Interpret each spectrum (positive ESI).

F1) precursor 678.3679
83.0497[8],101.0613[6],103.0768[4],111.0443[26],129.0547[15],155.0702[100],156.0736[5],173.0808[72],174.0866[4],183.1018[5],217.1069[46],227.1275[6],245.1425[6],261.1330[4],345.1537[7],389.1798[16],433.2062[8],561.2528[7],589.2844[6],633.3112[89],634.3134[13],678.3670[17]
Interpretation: Ranked ion formulas (unconfirmed): C32H56NO14+ (97% of fragment height). Losses from the precursor: C2H7N to 633.3112. Small ions: 101.0613 C5H9O2+. Elutes at 5.3 min.

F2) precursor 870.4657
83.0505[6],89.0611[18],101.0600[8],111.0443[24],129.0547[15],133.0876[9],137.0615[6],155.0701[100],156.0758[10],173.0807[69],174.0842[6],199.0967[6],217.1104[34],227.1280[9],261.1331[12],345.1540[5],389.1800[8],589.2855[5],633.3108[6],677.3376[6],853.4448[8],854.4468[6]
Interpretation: Small ions: 89.0611 C4H9O2+, 83.0505 C5H7O+. Often a marker: 89.0611 (polyethylene glycol unit); isomers are possible. Elutes at 5.3 min.

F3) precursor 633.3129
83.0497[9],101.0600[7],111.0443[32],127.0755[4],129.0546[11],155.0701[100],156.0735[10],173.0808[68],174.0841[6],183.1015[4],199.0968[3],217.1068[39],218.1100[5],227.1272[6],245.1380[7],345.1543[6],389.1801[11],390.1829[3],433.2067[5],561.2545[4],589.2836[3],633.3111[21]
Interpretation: Best ion formula, uncertain: C30H49O14+. Elutes at 5.4 min.
Fragment ions: 633.3111: C30H49O14+ precursor; 561.2545: C26H41O13+; 433.2067: C20H33O10+; 389.1801: C18H29O9+; 345.1543: C16H25O8+; 245.1380: C12H21O5+; 227.1272: C12H19O4+; 217.1068: C10H17O5+; 183.1015: C10H15O3+; 173.0808: C8H13O4+; 129.0546: C6H9O3+; 127.0755: C7H11O2+; 111.0443: C6H7O2+; 101.0600: C5H9O2+; 83.0497: C5H7O+

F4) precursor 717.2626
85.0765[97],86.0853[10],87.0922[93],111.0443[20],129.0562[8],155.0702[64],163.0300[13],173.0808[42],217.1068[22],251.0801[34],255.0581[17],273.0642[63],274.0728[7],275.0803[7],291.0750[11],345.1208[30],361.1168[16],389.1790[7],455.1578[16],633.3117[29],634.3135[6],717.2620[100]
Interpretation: Small ions: 87.0922 C4H11N2+, 85.0765 C4H9N2+. Elutes at 5.4 min.

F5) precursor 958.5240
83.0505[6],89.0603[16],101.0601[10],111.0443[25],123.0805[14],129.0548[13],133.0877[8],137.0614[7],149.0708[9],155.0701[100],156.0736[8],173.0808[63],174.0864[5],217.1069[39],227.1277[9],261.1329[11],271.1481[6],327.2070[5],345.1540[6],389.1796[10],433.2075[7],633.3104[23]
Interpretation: Small ions: 89.0603 C4H9O2+, 83.0505 C5H7O+. Often a marker: 89.0603 (polyethylene glycol unit); isomers are possible. Elutes at 5.4 min.

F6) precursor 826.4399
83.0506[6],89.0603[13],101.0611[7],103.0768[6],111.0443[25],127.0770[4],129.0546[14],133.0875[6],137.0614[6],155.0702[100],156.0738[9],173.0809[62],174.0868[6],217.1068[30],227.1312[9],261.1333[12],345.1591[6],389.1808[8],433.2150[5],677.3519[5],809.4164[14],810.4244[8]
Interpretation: Losses from the precursor: NH3 to 809.4164. Small ions: 103.0768 C5H11O2+, 101.0611 C5H9O2+, 89.0603 C4H9O2+, 83.0506 C5H7O+. Elutes at 5.4 min.

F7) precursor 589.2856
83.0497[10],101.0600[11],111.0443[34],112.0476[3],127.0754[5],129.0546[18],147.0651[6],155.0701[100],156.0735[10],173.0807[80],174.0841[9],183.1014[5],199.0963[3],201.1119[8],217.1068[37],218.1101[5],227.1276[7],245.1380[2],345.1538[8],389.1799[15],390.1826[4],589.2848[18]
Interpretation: Best ion formula, uncertain: C28H45O13+. Elutes at 5.4 min.
Fragment ions: 589.2848: C28H45O13+ precursor; 389.1799: C18H29O9+; 345.1538: C16H25O8+; 227.1276: C12H19O4+; 217.1068: C10H17O5+; 201.1119: C10H17O4+; 183.1014: C10H15O3+; 173.0807: C8H13O4+; 147.0651: C6H11O4+; 129.0546: C6H9O3+; 127.0754: C7H11O2+; 111.0443: C6H7O2+; 101.0600: C5H9O2+; 83.0497: C5H7O+

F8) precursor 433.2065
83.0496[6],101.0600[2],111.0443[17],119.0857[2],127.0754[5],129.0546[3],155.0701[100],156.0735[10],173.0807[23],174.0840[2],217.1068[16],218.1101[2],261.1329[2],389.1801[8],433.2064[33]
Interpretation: Tentatively 1,4,7,14,17,20-hexaoxacyclohexacosane-8,13,21,26-tetrone, O=C1CCCCC(=O)OCCOCCOC(=O)CCCCC(=O)OCCOCCO1 (C20H32O10, [M+H]+). Elutes at 5.4 min.
Fragment ions: 433.2064: C20H33O10+ precursor; 389.1801: C18H29O9+; 217.1068: C10H17O5+; 173.0807: C8H13O4+; 127.0754: C7H11O2+; 111.0443: C6H7O2+; 83.0496: C5H7O+
Candidates for C20H32O10 [M+H]+, with the chance of each: 1,4,7,14,17,20-hexaoxacyclohexacosane-8,13,21,26-tetrone, O=C1CCCCC(=O)OCCOCCOC(=O)CCCCC(=O)OCCOCCO1 (67%); not listed (33%)

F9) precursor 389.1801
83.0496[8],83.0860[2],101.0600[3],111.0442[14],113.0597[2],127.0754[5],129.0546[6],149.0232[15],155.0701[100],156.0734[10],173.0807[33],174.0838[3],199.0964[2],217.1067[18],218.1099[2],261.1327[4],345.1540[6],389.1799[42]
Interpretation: Tentatively 1,4,7,14,17-pentaoxacyclotricosane-8,13,18,23-tetrone, O=C1CCCCC(=O)OCCOC(=O)CCCCC(=O)OCCOCCO1 (C18H28O9, [M+H]+). Elutes at 5.4 min.
Fragment ions: 389.1799: C18H29O9+ precursor; 345.1540: C16H25O8+; 217.1067: C10H17O5+; 173.0807: C8H13O4+; 149.0232: C8H5O3+; 129.0546: C6H9O3+; 127.0754: C7H11O2+; 111.0442: C6H7O2+; 83.0496: C5H7O+
Candidates for C18H28O9 [M+H]+, with the chance of each: 1,4,7,14,17-pentaoxacyclotricosane-8,13,18,23-tetrone, O=C1CCCCC(=O)OCCOC(=O)CCCCC(=O)OCCOCCO1 (65%); not listed (35%)

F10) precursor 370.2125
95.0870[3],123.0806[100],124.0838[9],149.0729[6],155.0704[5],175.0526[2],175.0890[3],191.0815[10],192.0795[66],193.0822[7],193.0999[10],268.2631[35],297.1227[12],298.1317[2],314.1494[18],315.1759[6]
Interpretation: Ion C21H28N3O3+, likely [M+H]+ of C21H27N3O3; structure open. Elutes at 5.4 min.
Fragment ions: 314.1494: C17H20N3O3+; 297.1227: C17H17N2O3+; 193.0999: C15H13+; 192.0795: C14H10N+; 191.0815: C10H11N2O2+; 123.0806: C8H11O+

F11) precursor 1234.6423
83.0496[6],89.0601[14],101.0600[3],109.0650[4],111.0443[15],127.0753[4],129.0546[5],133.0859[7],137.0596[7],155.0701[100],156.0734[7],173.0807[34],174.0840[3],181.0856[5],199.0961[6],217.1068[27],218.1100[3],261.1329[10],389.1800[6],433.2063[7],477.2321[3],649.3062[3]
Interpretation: Best ion formula, uncertain: C56H100NO28+. Another ion of the same compound would help confirm this. Elutes at 5.4 min.
Fragment ions: 433.2063: C20H33O10+; 389.1800: C18H29O9+; 261.1329: C12H21O6+; 217.1068: C10H17O5+; 199.0961: C10H15O4+; 181.0856: C10H13O3+; 173.0807: C8H13O4+; 137.0596: C8H9O2+; 129.0546: C6H9O3+; 127.0753: C7H11O2+; 111.0443: C6H7O2+; 89.0601: C4H9O2+; 83.0496: C5H7O+

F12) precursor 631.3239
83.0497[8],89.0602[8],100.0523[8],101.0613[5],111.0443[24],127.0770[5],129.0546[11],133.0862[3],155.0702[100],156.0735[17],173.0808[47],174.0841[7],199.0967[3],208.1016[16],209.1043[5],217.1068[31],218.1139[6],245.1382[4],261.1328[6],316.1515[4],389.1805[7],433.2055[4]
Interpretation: Small ions: 127.0770 C7H11O2+, 89.0602 C4H9O2+. Elutes at 5.5 min.

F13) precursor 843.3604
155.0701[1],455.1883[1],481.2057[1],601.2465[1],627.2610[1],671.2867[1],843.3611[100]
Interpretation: Ion C38H60NaO19+, likely [M+Na]+ of C38H60O19; structure open. Another ion of the same compound would help confirm this. Elutes at 5.5 min.

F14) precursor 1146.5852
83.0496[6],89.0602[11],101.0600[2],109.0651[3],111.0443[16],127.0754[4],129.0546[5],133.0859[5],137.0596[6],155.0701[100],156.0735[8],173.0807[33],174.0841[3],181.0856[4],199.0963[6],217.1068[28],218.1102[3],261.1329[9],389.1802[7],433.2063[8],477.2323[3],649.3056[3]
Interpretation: Ion C52H92NO26+, likely [2M+NH4]+ of C26H44O13; structure open. Another ion of the same compound would help confirm this. Elutes at 5.5 min.
Fragment ions: 433.2063: C20H33O10+; 389.1802: C18H29O9+; 261.1329: C12H21O6+; 217.1068: C10H17O5+; 199.0963: C10H15O4+; 173.0807: C8H13O4+; 137.0596: C8H9O2+; 129.0546: C6H9O3+; 127.0754: C7H11O2+; 111.0443: C6H7O2+; 89.0602: C4H9O2+; 83.0496: C5H7O+

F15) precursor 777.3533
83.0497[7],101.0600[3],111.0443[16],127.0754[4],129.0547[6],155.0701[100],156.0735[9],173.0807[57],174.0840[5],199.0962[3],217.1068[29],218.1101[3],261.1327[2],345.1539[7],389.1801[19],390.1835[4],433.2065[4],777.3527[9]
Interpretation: Ion C36H57O18+, likely [2M+H]+ of C18H28O9; structure open. Another ion of the same compound would help confirm this. Elutes at 5.5 min.
Fragment ions: 777.3527: C36H57O18+ precursor; 433.2065: C20H33O10+; 389.1801: C18H29O9+; 345.1539: C16H25O8+; 217.1068: C10H17O5+; 173.0807: C8H13O4+; 129.0547: C6H9O3+; 127.0754: C7H11O2+; 111.0443: C6H7O2+; 83.0497: C5H7O+

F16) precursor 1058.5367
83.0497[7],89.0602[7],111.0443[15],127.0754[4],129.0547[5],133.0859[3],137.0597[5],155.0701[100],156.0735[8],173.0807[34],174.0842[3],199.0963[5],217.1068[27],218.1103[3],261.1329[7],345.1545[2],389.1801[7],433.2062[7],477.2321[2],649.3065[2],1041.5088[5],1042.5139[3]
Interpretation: Best ion formula, uncertain: C48H84NO24+. Elutes at 5.5 min.
Fragment ions: 1041.5088: C48H81O24+; 433.2062: C20H33O10+; 389.1801: C18H29O9+; 261.1329: C12H21O6+; 217.1068: C10H17O5+; 199.0963: C10H15O4+; 173.0807: C8H13O4+; 137.0597: C8H9O2+; 129.0547: C6H9O3+; 127.0754: C7H11O2+; 111.0443: C6H7O2+; 89.0602: C4H9O2+; 83.0497: C5H7O+

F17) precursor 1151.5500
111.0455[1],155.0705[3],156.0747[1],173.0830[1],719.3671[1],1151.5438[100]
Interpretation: Best ion formula, uncertain: C52H88NaO26+. Another ion of the same compound would help confirm this. Elutes at 5.5 min.
Fragment ions: 1151.5438: C52H88NaO26+ precursor; 111.0455: C6H7O2+

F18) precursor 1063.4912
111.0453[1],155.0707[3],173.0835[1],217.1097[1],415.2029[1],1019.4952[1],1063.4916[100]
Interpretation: Best ion formula, uncertain: C48H80NaO24+. Another ion of the same compound would help confirm this. Elutes at 5.5 min.
Fragment ions: 1063.4916: C48H80NaO24+ precursor; 111.0453: C6H7O2+

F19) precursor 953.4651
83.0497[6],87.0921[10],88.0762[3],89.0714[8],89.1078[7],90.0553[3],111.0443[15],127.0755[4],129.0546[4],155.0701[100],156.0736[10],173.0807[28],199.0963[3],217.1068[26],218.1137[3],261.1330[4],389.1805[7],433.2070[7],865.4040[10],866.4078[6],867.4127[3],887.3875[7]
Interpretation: Best ion formula, uncertain: C44H73O22+. Another ion of the same compound would help confirm this. Elutes at 5.5 min.
Fragment ions: 887.3875: C42H63O20+; 865.4040: C40H65O20+; 433.2070: C20H33O10+; 389.1805: C18H29O9+; 261.1330: C12H21O6+; 217.1068: C10H17O5+; 173.0807: C8H13O4+; 129.0546: C6H9O3+; 111.0443: C6H7O2+; 83.0497: C5H7O+

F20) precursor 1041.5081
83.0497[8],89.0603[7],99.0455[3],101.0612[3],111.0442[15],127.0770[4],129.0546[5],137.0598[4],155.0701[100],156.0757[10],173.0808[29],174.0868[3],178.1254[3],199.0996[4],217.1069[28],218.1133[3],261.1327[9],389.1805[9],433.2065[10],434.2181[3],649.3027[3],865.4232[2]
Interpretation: Best ion formula, uncertain: C48H81O24+. Another ion of the same compound would help confirm this. Elutes at 5.5 min.
Fragment ions: 433.2065: C20H33O10+; 389.1805: C18H29O9+; 261.1327: C12H21O6+; 217.1069: C10H17O5+; 173.0808: C8H13O4+; 137.0598: C8H9O2+; 129.0546: C6H9O3+; 111.0442: C6H7O2+; 89.0603: C4H9O2+; 83.0497: C5H7O+

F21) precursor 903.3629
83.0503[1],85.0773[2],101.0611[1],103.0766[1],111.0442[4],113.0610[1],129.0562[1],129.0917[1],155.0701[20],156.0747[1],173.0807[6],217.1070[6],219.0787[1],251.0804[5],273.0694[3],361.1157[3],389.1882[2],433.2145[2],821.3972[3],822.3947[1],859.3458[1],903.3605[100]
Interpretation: Ion C40H64KO20+, likely [M+K]+ of C40H64O20; structure open. Another ion of the same compound would help confirm this. Elutes at 5.5 min.
Fragment ions: 903.3605: C40H64KO20+ precursor; 361.1157: C15H21O10+; 217.1070: C10H17O5+; 173.0807: C8H13O4+; 129.0917: C7H13O2+; 129.0562: C6H9O3+; 111.0442: C6H7O2+

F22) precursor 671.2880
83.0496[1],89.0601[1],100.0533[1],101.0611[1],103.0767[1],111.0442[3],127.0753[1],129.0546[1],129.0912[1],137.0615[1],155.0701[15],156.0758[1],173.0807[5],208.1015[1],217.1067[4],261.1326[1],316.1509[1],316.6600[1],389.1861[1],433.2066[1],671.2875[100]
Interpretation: Ion C30H48NaO15+, likely [M+Na]+ of C30H48O15; structure open. Likely class: Carboxylic acids and derivatives. Another ion of the same compound would help confirm this. Elutes at 5.6 min.
Fragment ions: 671.2875: C30H48NaO15+ precursor; 173.0807: C8H13O4+; 129.0912: C7H13O2+; 129.0546: C6H9O3+; 127.0753: C7H11O2+; 111.0442: C6H7O2+; 89.0601: C4H9O2+; 83.0496: C5H7O+

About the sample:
Species: Homo sapiens
MS platform: Q Exactive
Study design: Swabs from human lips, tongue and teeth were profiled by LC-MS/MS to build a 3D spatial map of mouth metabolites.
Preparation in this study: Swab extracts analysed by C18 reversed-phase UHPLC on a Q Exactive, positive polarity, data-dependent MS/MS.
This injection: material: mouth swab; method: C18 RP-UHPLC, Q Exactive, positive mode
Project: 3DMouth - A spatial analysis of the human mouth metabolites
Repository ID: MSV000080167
